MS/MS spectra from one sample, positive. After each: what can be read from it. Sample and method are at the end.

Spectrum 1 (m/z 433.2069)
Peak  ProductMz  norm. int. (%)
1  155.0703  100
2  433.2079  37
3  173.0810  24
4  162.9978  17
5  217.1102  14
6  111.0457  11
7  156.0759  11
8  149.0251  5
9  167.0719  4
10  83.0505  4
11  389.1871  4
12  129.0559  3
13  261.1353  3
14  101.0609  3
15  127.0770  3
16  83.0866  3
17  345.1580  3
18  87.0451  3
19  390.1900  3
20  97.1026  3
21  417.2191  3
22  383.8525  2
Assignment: [M+H]+ of C20H32O10; best candidate, uncertain: 1,4,7,14,17,20-hexaoxacyclohexacosane-8,13,21,26-tetrone, O=C1CCCCC(=O)OCCOCCOC(=O)CCCCC(=O)OCCOCCO1. Likely class: Carboxylic acids and derivatives. This scan alone may not settle the call. Eluted at 6.9 min.
Possible structures for C20H32O10 [M+H]+ (probability): 1,4,7,14,17,20-hexaoxacyclohexacosane-8,13,21,26-tetrone, O=C1CCCCC(=O)OCCOCCOC(=O)CCCCC(=O)OCCOCCO1, p=61%; not listed, p=39%
Fragment ions: 433.2079: precursor; 173.0810: C8H13O4+; 155.0703: C8H11O3+

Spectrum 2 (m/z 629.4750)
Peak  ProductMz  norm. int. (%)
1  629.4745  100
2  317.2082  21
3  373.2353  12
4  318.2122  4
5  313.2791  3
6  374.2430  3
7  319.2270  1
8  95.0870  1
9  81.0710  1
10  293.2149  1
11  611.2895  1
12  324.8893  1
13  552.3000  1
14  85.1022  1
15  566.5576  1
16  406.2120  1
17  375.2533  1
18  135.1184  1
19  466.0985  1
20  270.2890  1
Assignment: Ion formula C37H66NaO6+; adduct and structure open. This scan alone may not settle the call. Eluted at 6.8 min.

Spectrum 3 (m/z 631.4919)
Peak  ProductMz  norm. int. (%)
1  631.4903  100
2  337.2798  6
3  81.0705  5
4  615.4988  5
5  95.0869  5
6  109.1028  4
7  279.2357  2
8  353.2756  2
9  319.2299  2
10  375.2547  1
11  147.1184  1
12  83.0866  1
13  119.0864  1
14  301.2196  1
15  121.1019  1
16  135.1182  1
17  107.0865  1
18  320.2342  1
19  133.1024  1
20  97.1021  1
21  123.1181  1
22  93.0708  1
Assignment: Fragments with one fitting formula: 121.1019 C9H13+, 119.0864 C9H11+, 81.0705 C6H9+. No confident formula. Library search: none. Eluted at 6.7 min.

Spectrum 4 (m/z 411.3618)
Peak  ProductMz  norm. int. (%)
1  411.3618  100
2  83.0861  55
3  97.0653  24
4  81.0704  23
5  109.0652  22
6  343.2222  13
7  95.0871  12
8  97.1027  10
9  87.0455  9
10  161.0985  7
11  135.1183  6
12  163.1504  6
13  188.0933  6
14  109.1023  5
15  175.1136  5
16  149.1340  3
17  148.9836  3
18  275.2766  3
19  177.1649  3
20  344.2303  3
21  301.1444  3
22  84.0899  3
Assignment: Likely formula C29H46O ([M+H]+, ion C29H47O+). Likely class: Steroids and steroid derivatives. This scan alone may not settle the call. Eluted at 7.3 min.
Possible structures for C29H46O [M+H]+ (probability): Stigmasta-4,6-dien-3-one, CCC(CCC(C)C1CCC2C3C=CC4=CC(=O)CCC4(C)C3CCC12C)C(C)C, p=36%; Stigmasta-3,5-dien-7-one, CCC(CCC(C)C1CCC2C3C(=O)C=C4C=CCCC4(C)C3CCC12C)C(C)C, p=6%; CCC(CCC(C)C1CCC2C3CC(=O)C4=CC=CCC4(C)C3CCC12C)C(C)C, p=3%; not listed, p=55%
Fragment ions: 411.3618: precursor; 177.1649: C13H21+; 109.1023: C8H13+; 109.0652: C7H9O+; 97.0653: C6H9O+; 83.0861: C6H11+; 81.0704: C6H9+

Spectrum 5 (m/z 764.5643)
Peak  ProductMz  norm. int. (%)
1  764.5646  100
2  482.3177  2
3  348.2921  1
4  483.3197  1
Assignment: Ion formula probably C42H79NNaO9+. Eluted at 6.8 min.

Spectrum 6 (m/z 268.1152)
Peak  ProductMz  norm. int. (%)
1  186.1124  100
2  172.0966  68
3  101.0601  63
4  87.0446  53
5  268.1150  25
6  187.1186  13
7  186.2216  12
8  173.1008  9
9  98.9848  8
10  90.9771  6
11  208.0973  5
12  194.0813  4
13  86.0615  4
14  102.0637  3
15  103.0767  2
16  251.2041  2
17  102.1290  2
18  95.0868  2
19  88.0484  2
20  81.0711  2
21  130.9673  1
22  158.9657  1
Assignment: Likely formula C11H19NO5 ([M+Na]+, ion C11H19NNaO5+). Likely class: Carboxylic acids and derivatives. Another ion of the same compound would help confirm this. Eluted at 6.8 min.
Fragment ions: 268.1150: precursor; 208.0973: C11H14NO3+ (loss of H5NaO2); 194.0813: C10H12NO3+ (loss of CH7NaO2); 186.1124: C9H16NO3+ (loss of C2H3NaO2); 172.0966: C8H14NO3+ (loss of C3H5NaO2); 101.0601: C5H9O2+; 87.0446: C4H7O2+

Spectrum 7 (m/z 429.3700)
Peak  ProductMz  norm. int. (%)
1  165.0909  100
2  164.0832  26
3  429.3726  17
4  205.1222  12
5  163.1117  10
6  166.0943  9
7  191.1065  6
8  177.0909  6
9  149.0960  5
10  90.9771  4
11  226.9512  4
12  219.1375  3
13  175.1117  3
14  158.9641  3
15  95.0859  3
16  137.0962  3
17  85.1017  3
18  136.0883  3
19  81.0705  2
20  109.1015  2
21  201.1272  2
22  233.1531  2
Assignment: Candidate ion formulas, none certain: C24H49N2O4+ 0.26. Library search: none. Eluted at 7.1 min.

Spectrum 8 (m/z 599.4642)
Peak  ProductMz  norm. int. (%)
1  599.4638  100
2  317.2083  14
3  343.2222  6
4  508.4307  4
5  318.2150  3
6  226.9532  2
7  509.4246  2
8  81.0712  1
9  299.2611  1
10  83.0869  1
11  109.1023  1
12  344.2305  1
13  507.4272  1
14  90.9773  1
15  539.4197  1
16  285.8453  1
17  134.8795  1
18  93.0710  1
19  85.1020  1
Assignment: Ion formula probably C36H64NaO5+. This scan alone may not settle the call. Eluted at 7.0 min.

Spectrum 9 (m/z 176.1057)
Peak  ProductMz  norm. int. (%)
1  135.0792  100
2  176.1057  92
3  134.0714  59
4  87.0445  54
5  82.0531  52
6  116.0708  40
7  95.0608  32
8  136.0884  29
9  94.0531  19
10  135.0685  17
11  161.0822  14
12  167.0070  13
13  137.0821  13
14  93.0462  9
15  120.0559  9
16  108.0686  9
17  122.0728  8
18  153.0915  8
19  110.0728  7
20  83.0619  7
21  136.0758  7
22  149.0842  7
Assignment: Fragments with one fitting formula: 136.0758 C8H10NO+, 134.0714 C7H8N3+, 120.0559 C6H6N3+. No confident formula. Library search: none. Eluted at 7.2 min.

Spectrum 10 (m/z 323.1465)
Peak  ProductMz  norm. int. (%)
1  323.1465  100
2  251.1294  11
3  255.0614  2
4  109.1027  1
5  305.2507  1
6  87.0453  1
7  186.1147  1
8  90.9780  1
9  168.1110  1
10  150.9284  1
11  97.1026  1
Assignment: Ion formula probably C15H24NaO6+. This scan alone may not settle the call. Eluted at 7.2 min.
Possible structures for C15H24O6 [M+Na]+ (probability): 2-[2-(2-prop-2-enoyloxypropoxy)propoxy]propyl prop-2-enoate, C=CC(=O)OCC(C)OCC(C)OCC(C)OC(=O)C=C, p=17%; C=CC(=O)OC(C)COCC(C)OCC(C)OC(=O)C=C, p=3%; not listed, p=80%
Fragment ions: 323.1465: precursor; 251.1294: C14H19O4+ (loss of CH5NaO2)

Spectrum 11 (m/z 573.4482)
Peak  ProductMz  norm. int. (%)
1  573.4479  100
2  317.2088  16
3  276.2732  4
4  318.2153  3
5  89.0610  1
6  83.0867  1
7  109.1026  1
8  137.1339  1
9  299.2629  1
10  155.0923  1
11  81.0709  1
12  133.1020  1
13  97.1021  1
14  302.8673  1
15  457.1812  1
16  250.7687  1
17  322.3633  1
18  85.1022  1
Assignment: Ion formula probably C34H62NaO5+. This scan alone may not settle the call. Eluted at 6.9 min.
Fragment ions: 573.4479: precursor; 317.2088: C18H30NaO3+; 137.1339: C10H17+; 133.1020: C10H13+; 97.1021: C7H13+; 85.1022: C6H13+; 83.0867: C6H11+; 81.0709: C6H9+

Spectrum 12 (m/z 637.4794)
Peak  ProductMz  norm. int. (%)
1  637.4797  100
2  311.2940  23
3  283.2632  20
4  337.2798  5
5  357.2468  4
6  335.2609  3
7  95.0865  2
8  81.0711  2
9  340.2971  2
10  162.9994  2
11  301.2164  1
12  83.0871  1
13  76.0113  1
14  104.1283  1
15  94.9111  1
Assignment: Ion formula probably C39H66NaO5+. Eluted at 7.2 min.

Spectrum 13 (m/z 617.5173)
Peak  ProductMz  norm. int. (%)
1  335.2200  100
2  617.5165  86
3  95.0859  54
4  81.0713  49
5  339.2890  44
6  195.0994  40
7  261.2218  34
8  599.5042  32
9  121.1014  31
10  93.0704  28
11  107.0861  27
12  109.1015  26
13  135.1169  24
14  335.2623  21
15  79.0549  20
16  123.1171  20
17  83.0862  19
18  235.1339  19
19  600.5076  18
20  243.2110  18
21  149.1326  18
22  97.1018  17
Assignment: Fragments with one fitting formula: 149.1326 C11H17+, 135.1169 C10H15+, 123.1171 C9H15+, 121.1014 C9H13+, 109.1015 C8H13+, 107.0861 C8H11+, 97.1018 C7H13+, 95.0859 C7H11+, 93.0704 C7H9+, 83.0862 C6H11+, 79.0549 C6H7+. No confident formula. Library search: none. Eluted at 6.7 min.

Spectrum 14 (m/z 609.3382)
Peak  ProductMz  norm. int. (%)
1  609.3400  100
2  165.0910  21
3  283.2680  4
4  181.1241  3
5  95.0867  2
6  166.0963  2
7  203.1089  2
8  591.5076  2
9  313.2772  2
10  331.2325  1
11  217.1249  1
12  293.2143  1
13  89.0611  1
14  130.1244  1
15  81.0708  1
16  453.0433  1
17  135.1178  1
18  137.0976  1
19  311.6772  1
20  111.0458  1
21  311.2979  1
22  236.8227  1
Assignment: Ion formula probably C34H50NaO8+. This scan alone may not settle the call. Eluted at 7.1 min.
Fragment ions: 609.3400: precursor; 165.0910: C10H13O2+; 135.1178: C10H15+; 95.0867: C7H11+; 81.0708: C6H9+

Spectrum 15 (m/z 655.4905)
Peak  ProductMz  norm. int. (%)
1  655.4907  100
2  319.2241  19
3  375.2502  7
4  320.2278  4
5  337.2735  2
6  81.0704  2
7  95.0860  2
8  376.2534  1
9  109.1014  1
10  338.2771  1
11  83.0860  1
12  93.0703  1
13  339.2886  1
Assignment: Likely formula C39H68O6 ([M+Na]+, ion C39H68NaO6+). Eluted at 6.8 min.
Fragment ions: 655.4907: precursor; 375.2502: C21H36NaO4+; 319.2241: C18H32NaO3+; 109.1014: C8H13+; 95.0860: C7H11+; 81.0704: C6H9+

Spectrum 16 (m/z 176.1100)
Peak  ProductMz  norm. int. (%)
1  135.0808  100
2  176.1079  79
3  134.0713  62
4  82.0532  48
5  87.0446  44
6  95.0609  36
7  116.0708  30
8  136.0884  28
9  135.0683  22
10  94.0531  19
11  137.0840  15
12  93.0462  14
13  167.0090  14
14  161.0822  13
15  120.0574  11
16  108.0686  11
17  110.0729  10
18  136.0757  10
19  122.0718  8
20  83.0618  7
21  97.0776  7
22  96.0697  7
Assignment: No confident formula. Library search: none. Eluted at 7.1 min.

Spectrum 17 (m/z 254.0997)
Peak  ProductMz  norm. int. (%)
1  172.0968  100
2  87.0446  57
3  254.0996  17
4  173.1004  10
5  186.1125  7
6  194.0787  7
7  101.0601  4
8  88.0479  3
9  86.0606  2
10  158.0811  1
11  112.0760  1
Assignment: [M+Na]+ of C10H17NO5; best candidate, uncertain: 2-[acetyl(2-acetyloxyethyl)amino]ethyl acetate, CC(=O)OCCN(CCOC(C)=O)C(C)=O. Likely class: Carboxylic acids and derivatives. Eluted at 7.2 min.
Possible structures for C10H17NO5 [M+Na]+ (probability): 2-[acetyl(2-acetyloxyethyl)amino]ethyl acetate, CC(=O)OCCN(CCOC(C)=O)C(C)=O, p=65%; not listed, p=35%
Fragment ions: 254.0996: precursor; 194.0787: C8H13NNaO3+ (loss of C2H4O2); 186.1125: C9H16NO3+ (loss of CHNaO2); 172.0968: C8H14NO3+ (loss of C2H3NaO2); 101.0601: C5H9O2+; 87.0446: C4H7O2+

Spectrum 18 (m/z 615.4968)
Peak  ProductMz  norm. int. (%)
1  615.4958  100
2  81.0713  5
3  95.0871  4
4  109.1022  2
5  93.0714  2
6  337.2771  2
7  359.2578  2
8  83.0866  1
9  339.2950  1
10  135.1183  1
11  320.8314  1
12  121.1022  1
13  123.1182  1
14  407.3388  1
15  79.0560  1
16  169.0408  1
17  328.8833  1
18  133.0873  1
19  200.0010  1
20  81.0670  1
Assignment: Ion formula C37H68NaO5+; adduct and structure open. This scan alone may not settle the call. Eluted at 6.8 min.

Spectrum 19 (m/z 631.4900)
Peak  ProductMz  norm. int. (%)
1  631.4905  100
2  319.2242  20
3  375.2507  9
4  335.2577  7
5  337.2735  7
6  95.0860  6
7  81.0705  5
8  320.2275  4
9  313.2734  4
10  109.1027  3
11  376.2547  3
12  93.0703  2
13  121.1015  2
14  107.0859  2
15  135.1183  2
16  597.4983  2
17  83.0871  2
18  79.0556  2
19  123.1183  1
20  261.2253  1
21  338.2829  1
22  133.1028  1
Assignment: Ion formula probably C37H68NaO6+. Eluted at 7.2 min.
Fragment ions: 631.4905: precursor; 375.2507: C21H36NaO4+; 335.2577: C19H36NaO3+; 319.2242: C18H32NaO3+; 313.2734: C19H37O3+; 121.1015: C9H13+; 107.0859: C8H11+; 95.0860: C7H11+; 93.0703: C7H9+; 81.0705: C6H9+

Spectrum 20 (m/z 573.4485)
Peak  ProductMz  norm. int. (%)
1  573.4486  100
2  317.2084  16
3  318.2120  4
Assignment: Ion formula probably C34H62NaO5+. This scan alone may not settle the call. Eluted at 6.8 min.
Fragment ions: 573.4486: precursor; 317.2084: C18H30NaO3+

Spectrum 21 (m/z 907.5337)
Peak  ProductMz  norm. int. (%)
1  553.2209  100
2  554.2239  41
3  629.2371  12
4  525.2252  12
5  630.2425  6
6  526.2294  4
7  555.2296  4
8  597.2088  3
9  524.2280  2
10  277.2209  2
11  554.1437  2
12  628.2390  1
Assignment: Ion formula probably C55H72N4NaO6+. Eluted at 6.8 min.
Possible structures for C55H72N4O6 [M+Na]+ (probability): Pheophytin-b, C=Cc1c(C)c2cc3nc(c4c5[nH]c(cc6nc(cc1[nH]2)C(C=O)=C6CC)c(C)c5C(=O)C4C(=O)OC)C(CCC(=O)OCC=C(C)CCCC(C)CCCC(C)CCCC(C)C)C3C, p=13%; not listed, p=87%
Fragment ions: 629.2371: C35H34N4NaO6+; 553.2209: C33H30N4NaO3+; 525.2252: C31H34NaO6+

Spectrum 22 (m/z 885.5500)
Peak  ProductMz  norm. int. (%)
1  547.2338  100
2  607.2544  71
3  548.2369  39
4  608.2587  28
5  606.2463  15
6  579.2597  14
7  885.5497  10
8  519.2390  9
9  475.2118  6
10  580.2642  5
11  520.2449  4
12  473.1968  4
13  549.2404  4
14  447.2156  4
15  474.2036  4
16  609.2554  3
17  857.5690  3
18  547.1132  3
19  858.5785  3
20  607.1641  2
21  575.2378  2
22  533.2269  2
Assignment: Likely formula C55H72N4O6 ([M+H]+, ion C55H73N4O6+). Eluted at 6.9 min.

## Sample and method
Organism or sample type: Zea mays
MS platform: Q-Exactive
Method: Q-Exactive LC-MS/MS
Project: 3D-Maize I
Accession: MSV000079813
